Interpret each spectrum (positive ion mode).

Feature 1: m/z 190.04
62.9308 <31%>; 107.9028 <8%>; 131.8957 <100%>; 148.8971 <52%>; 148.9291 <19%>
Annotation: Reads as inorganic or metal-containing ion. RT 725 s.

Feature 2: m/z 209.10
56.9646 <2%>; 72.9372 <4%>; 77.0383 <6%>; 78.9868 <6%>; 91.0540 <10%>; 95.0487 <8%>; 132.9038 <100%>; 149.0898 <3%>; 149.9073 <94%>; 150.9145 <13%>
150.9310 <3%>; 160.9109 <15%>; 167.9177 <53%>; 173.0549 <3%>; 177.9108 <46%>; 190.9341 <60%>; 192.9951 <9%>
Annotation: Reads as inorganic or metal-containing ion. RT 724 s.

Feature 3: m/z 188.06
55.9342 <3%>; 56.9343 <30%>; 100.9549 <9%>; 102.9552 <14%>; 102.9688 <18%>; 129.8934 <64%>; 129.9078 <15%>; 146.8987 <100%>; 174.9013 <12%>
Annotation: Reads as inorganic or metal-containing ion. RT 725 s.

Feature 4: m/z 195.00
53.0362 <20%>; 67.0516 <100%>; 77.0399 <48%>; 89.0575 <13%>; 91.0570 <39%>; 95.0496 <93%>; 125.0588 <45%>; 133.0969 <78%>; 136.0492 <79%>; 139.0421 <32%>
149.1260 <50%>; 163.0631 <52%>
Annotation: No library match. No formula scored well. RT 724 s.

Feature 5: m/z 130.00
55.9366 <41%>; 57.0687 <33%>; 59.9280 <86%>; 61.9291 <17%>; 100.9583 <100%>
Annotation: Reads as inorganic or metal-containing ion. A better scan would help confirm this. RT 724 s.

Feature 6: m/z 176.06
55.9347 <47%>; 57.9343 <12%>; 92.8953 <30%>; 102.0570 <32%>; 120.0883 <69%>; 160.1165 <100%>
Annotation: Reads as inorganic or metal-containing ion. A better scan would help confirm this. RT 725 s.

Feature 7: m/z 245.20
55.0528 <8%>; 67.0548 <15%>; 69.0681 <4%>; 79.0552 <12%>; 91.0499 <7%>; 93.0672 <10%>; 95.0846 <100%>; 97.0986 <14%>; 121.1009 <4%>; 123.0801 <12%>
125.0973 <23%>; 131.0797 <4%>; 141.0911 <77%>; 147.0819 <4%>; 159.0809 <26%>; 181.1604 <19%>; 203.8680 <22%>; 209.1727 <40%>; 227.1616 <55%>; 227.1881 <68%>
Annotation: Reads as inorganic or metal-containing ion. A better scan would help confirm this. RT 724 s.

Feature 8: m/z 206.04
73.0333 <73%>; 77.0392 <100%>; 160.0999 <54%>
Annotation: Reads as inorganic or metal-containing ion. A better scan would help confirm this. RT 725 s.

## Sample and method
Organism or sample type: Mus musculus
Mass spectrometer: ABI Sciex 5600 TripleTOF
Preparation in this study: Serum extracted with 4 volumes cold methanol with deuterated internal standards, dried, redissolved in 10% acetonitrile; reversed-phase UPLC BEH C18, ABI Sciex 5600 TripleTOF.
Treatment: untreated control
Material: serum
Genotype: wild type
This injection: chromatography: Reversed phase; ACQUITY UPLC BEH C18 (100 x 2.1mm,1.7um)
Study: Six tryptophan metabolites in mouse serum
